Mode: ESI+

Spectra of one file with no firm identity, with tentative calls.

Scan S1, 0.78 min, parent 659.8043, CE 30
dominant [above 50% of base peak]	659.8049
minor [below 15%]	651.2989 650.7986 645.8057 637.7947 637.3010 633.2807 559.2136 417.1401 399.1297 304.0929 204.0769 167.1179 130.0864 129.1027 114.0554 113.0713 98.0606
Low-mass fragments fit 167.1179 C9H15N2O+, 130.0864 C6H12NO2+, 129.1027 C6H13N2O+, 114.0554 C5H8NO2+, 113.0713 C5H9N2O+, 98.0606 C5H8NO+.

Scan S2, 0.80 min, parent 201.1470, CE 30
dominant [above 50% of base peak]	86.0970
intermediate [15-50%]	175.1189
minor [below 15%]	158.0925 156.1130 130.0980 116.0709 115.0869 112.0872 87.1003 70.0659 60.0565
Low-mass fragments fit 158.0925 C6H12N3O2+.

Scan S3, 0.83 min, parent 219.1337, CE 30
dominant [above 50% of base peak]	173.1286 [C8H17N2O2+ loss of CH2O2] 132.1021 [C6H14NO2+ loss of C3H5NO2] 86.0972 [C5H12N+] 60.0453 [C2H6NO+]
intermediate [15-50%]	219.1340 [C9H19N2O4+ (precursor)]
minor [below 15%]	201.1236 [C9H17N2O3+ loss of H2O] 128.1072 [C7H14NO+ loss of C2H5NO3] 105.0662 87.0561 [C3H7N2O+] 72.0815 69.0708
Tentatively Serylleucine, CC(C)CC(NC(=O)C(N)CO)C(=O)O or a related isomer (C9H18N2O4, [M+H]+). Class: Carboxylic acids and derivatives.
Structure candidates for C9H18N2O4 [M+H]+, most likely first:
Serylleucine, CC(C)CC(NC(=O)C(N)CO)C(=O)O (0.65)
Ser-Ile, CCC(C)C(NC(=O)C(N)CO)C(=O)O (0.05)
something else (0.30)

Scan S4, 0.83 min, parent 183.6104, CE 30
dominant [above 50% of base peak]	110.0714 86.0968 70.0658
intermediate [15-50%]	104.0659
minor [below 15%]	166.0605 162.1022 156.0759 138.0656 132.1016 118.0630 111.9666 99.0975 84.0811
Not annotated.

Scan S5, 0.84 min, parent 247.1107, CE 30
dominant [above 50% of base peak]	70.0660 [C4H8N+]
intermediate [15-50%]	247.1122 [C10H19N2O3S+ (precursor)] 201.1233 [C9H17N2O3+ loss of CH2S] 86.0971 [C5H12N+]
minor [below 15%]	229.1198 155.1182 153.1030 150.0583 132.1021 [C6H14NO2+] 88.0401 74.0245 [C2H4NO2+] 70.0296 [C3H4NO+]
Tentative composition C10H19N2O3S+. Class: Carboxylic acids and derivatives.
Structure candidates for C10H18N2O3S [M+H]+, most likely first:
Prolyl-Methionine, CSCCC(NC(=O)C1CCCN1)C(=O)O (0.24)
something else (0.76)

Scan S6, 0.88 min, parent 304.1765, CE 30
dominant [above 50% of base peak]	304.1769 [C15H22N5O2+ (precursor)] 245.1286 [C14H17N2O2+ loss of CH5N3]
intermediate [15-50%]	217.1338 [C13H17N2O+ loss of C2H5N3O]
minor [below 15%]	287.1506 [C15H19N4O2+ loss of NH3] 259.1559 244.1443 [C14H18N3O+ loss of CH4N2O] 216.1497 200.1073 [C13H14NO+] 175.0869 [C10H11N2O+] 172.1122 130.0653 120.0811 [C8H10N+] 115.0867 112.0872 98.0607 [C5H8NO+] 91.0548 [C7H7+] 70.0661 60.0566
[M+H]+ of C15H21N5O2; probably N=C(N)NCCCC1NC(=O)C(Cc2ccccc2)NC1=O or a near isomer. Class: Carboxylic acids and derivatives.
Structure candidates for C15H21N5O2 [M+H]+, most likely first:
N=C(N)NCCCC1NC(=O)C(Cc2ccccc2)NC1=O (0.75)
something else (0.25)

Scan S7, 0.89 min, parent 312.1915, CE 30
dominant [above 50% of base peak]	197.1286 [C10H17N2O2+] 169.1337 [C9H17N2O+] 70.0660 [C4H8N+]
intermediate [15-50%]	312.1921 [C15H26N3O4+ (precursor)] 116.0710 [C5H10NO2+]
minor [below 15%]	215.1396 213.1234 138.0915 [C8H12NO+] 110.0969 84.0814 72.0817 [C4H10N+]
Tentatively Pro-Val-Pro, CC(C)C(NC(=O)C1CCCN1)C(=O)N1CCCC1C(=O)O or a related isomer (C15H25N3O4, [M+H]+). Class: Carboxylic acids and derivatives.
Structure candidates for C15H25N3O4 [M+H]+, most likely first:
Pro-Val-Pro, CC(C)C(NC(=O)C1CCCN1)C(=O)N1CCCC1C(=O)O (0.63)
Val-pro-pro, CC(C)C(N)C(=O)N1CCCC1C(=O)N1CCCC1C(=O)O (0.06)
something else (0.31)

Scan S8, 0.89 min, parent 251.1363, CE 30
dominant [above 50% of base peak]	251.1366 [C11H20N2NaO3+ (precursor)]
intermediate [15-50%]	154.0839 [C6H13NNaO2+ loss of C5H7NO]
minor [below 15%]	215.9201 168.1376 138.0526 [C5H9NNaO2+] 108.0630 92.0033 59.0830
Tentative composition C11H20N2NaO3+. Class: Carboxylic acids and derivatives.
Structure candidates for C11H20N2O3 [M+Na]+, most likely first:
Leucylproline, CC(C)CC(N)C(=O)N1CCCC1C(=O)O (0.30)
H-Ile-Pro-OH, CCC(C)C(N)C(=O)N1CCCC1C(=O)O (0.06)
something else (0.64)
